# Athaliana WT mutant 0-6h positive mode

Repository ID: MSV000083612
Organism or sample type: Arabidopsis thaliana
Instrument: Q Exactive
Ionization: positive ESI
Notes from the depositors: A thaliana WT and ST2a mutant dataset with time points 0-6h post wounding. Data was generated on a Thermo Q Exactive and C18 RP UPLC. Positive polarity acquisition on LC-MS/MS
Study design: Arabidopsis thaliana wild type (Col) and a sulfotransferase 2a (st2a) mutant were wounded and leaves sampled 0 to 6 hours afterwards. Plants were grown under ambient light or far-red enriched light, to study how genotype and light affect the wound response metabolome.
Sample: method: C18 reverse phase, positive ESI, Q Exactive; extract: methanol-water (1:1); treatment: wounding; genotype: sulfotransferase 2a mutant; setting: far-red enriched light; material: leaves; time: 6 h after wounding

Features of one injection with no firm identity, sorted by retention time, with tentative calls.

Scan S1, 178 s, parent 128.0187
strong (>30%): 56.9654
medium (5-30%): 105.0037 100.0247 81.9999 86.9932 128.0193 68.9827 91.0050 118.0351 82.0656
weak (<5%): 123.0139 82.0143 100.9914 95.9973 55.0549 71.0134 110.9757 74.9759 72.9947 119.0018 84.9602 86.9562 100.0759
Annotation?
Probably not a sample metabolite as such: magnesium adduct ion, MgC3H6NO3+. This scan alone may not settle the call.

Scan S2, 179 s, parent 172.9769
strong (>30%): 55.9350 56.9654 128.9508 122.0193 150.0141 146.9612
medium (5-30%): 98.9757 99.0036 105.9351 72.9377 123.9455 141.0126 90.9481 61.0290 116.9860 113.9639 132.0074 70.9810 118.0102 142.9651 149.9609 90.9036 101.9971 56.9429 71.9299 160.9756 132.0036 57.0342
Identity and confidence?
Probably not a sample metabolite as such: iron adduct ion, FeC5H6N2Na+.

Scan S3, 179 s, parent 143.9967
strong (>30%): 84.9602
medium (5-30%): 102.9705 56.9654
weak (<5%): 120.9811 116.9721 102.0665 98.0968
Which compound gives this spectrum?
Likely inorganic or metal-containing ion.

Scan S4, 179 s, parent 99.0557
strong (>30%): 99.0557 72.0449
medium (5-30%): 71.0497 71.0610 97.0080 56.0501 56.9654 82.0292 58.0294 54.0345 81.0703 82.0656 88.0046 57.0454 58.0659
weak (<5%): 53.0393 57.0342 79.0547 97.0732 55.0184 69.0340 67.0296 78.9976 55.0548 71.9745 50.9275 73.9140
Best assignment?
Ion C4H7N2O+, likely [M+H]+ of C4H6N2O; structure open.
Possible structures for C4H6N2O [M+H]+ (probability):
4H-1,4-oxazin-3-amine, NC1=COC=CN1, p=5%
3-Amino-5-methylisoxazole, Cc1cc(N)no1, p=5%
not listed, p=90%
Peaks:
99.0557 precursor
82.0292 C4H4NO+ loss of NH3
72.0449 C3H6NO+ loss of HCN
71.0610 C3H7N2+ loss of CO
67.0296 C3H3N2+ loss of CH4O
58.0294 C2H4NO+ loss of C2H3N
57.0454 C2H5N2+ loss of C2H2O
57.0342 C3H5O+ loss of CH2N2
56.0501 C3H6N+ loss of HNCO
55.0184 C3H3O+ loss of CH4N2
54.0345 C3H4N+ loss of CH3NO

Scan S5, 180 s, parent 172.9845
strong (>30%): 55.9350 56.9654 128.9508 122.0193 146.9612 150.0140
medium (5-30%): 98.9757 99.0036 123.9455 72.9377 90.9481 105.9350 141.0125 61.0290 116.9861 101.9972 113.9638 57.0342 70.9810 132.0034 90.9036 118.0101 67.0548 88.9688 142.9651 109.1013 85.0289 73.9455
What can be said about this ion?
Likely inorganic or metal-containing ion. This scan alone may not settle the call.

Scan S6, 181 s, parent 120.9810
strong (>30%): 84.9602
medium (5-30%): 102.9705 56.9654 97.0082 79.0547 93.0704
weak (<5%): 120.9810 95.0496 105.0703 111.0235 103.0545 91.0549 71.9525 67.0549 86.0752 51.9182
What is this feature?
Likely inorganic or metal-containing ion.

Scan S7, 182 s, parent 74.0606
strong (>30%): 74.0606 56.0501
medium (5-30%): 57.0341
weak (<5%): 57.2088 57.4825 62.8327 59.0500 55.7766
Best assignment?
Tentative composition C3H8NO+.
Possible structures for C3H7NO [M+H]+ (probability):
3-methylaziridin-2-ol, CC1NC1O, p=5%
Propanamide, CCC(N)=O, p=4%
N-Methylacetamide, CNC(C)=O, p=4%
not listed, p=87%
Peaks:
74.0606 precursor
57.0341 C3H5O+ loss of NH3
56.0501 C3H6N+ loss of H2O

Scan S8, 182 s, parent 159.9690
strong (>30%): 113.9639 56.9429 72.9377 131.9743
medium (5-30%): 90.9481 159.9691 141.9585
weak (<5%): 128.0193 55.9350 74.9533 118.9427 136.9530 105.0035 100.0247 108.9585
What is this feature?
Likely inorganic or metal-containing ion.
